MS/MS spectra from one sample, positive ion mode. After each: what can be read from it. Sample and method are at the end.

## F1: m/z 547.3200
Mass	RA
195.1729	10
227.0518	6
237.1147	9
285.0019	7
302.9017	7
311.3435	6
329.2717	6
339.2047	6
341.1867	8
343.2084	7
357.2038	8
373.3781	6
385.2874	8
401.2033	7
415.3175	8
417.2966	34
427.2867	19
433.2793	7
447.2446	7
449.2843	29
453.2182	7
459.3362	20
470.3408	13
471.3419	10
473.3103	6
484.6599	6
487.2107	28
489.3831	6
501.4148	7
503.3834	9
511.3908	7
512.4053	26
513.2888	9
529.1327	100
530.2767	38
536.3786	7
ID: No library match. No formula scored well. Observed at 8 s.

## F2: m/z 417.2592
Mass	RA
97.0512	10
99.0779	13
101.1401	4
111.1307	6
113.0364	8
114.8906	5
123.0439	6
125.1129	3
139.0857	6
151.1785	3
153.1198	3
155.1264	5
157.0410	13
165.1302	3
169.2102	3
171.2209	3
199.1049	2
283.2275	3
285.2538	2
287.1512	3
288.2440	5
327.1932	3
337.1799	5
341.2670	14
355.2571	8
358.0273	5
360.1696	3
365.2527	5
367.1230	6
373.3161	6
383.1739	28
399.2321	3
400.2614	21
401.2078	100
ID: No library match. No formula scored well. Low-mass fragments fit 123.0439 C7H7O2+, 97.0512 C3H5N4+. Observed at 108 s.

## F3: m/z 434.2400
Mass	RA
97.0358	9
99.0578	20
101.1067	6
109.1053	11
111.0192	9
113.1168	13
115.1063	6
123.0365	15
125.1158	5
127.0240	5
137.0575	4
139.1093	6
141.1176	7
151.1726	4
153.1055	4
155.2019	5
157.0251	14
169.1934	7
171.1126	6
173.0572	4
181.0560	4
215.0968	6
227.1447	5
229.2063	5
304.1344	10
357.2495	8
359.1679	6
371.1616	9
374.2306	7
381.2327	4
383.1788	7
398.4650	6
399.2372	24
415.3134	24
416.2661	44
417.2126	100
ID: Best ion formula, uncertain: C20H36NO9+. A better scan would help confirm this. Much of the strong signal is not assigned to this ion. Observed at 145 s.

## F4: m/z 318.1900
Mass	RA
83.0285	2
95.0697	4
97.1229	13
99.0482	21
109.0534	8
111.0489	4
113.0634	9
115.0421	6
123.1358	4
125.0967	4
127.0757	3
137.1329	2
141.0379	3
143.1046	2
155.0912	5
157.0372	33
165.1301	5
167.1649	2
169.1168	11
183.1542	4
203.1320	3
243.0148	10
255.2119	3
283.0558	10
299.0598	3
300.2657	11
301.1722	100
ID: Ion formula C15H28NO6+; adduct and structure open. A better scan would help confirm this. Much of the strong signal is not assigned to this ion. Observed at 181 s.

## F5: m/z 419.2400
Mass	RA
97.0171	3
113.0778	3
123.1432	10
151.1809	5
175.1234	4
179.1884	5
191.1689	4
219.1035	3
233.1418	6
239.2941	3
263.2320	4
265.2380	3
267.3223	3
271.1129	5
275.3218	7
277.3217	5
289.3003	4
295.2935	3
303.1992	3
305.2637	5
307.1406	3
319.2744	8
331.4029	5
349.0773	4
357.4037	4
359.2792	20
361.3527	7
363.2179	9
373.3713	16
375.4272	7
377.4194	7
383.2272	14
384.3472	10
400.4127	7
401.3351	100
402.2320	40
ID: Best ion formula, uncertain: C22H36NaO6+. Much of the strong signal is not assigned to this ion. Observed at 305 s.

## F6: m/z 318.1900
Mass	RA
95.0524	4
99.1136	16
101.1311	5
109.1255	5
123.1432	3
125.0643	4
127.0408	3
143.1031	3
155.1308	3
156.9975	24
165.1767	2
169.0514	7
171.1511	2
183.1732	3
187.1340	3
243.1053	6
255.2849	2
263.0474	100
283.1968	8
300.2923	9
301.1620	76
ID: Ion formula C15H28NO6+; adduct and structure open. A better scan would help confirm this. Much of the strong signal is not assigned to this ion. Observed at 336 s.

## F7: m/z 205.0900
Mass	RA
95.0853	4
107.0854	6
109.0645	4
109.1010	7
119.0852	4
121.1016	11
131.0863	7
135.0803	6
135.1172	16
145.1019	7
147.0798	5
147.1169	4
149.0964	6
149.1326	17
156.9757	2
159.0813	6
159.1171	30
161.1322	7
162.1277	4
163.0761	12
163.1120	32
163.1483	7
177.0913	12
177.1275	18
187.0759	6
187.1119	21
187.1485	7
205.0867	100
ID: Best ion formula, uncertain: C9H17O3S+. The call may need more than this one scan. Observed at 358 s.

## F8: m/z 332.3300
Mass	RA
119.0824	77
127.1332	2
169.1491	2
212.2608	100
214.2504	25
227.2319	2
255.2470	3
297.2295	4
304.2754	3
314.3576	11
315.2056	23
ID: Ion formula C23H42N+; adduct and structure open. A better scan would help confirm this. Much of the strong signal is not assigned to this ion. Observed at 451 s.

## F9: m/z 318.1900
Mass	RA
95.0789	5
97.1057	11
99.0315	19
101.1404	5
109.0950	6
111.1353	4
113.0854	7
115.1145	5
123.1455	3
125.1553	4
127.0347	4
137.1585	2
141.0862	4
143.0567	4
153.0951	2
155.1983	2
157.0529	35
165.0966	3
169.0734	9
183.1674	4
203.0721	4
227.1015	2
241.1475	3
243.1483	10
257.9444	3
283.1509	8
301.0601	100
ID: Ion formula C15H28NO6+; adduct and structure open. A better scan would help confirm this. Much of the strong signal is not assigned to this ion. Observed at 471 s.

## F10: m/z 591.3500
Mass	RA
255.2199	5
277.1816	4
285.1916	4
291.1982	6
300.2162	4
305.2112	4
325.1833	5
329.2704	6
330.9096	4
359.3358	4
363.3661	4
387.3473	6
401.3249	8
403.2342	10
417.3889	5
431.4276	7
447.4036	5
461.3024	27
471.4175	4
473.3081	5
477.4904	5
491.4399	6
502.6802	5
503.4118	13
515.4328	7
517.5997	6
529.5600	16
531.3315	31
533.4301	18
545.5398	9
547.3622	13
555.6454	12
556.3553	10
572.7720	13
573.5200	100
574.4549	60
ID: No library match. No formula scored well. Neutral losses: CO2 to 547.3622, C2H4O2 to 531.3315. Observed at 514 s.

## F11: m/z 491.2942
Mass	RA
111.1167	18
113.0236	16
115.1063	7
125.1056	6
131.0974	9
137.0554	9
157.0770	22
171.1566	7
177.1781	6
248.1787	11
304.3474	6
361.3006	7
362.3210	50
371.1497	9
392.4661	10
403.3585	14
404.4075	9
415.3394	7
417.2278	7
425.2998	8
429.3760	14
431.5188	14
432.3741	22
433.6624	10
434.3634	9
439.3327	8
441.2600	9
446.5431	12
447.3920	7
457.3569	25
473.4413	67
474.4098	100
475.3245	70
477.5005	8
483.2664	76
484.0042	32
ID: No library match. No formula scored well. Low-mass fragments fit 113.0236 C5H5O3+, 111.1167 C8H15+. Observed at 560 s.

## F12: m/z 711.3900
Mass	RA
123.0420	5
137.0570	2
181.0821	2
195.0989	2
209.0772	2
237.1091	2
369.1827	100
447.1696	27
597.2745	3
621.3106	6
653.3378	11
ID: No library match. No formula scored well. Observed at 603 s.

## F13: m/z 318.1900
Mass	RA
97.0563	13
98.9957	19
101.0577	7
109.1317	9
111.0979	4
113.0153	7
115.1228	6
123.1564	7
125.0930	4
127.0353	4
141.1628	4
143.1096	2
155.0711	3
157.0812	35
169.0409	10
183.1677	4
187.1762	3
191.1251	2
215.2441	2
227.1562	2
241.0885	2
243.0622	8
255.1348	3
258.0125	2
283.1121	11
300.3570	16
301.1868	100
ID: Ion formula C15H28NO6+; adduct and structure open. A better scan would help confirm this. Observed at 903 s.

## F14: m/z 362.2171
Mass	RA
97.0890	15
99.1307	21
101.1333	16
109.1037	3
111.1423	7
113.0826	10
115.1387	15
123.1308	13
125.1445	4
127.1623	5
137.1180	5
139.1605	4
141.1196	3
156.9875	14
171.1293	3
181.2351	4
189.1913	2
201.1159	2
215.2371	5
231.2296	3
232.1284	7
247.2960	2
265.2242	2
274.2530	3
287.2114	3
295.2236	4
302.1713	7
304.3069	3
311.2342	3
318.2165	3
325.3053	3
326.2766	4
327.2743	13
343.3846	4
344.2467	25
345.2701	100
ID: Best ion formula, uncertain: C17H32NO7+. A better scan would help confirm this. Much of the strong signal is not assigned to this ion. Observed at 994 s.

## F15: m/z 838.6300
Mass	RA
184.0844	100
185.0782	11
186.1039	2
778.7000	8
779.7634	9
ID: Best ion formula, uncertain: C48H89NO8P+. Observed at 1298 s.

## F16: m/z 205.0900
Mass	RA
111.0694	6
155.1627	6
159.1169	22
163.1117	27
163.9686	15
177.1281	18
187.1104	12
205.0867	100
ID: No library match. No formula scored well. Observed at 1325 s.

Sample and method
Organism or sample type: Homo sapiens
MS platform: LTQ Orbitrap Velos
Run details: time: 8 h; treatment: mock infection (no virus); extract: chloroform/methanol lipid phase (MPLEx); method: lipidomics LC-MS/MS positive mode, LTQ Orbitrap Velos; material: hepatocarcinoma cell line cells
Study: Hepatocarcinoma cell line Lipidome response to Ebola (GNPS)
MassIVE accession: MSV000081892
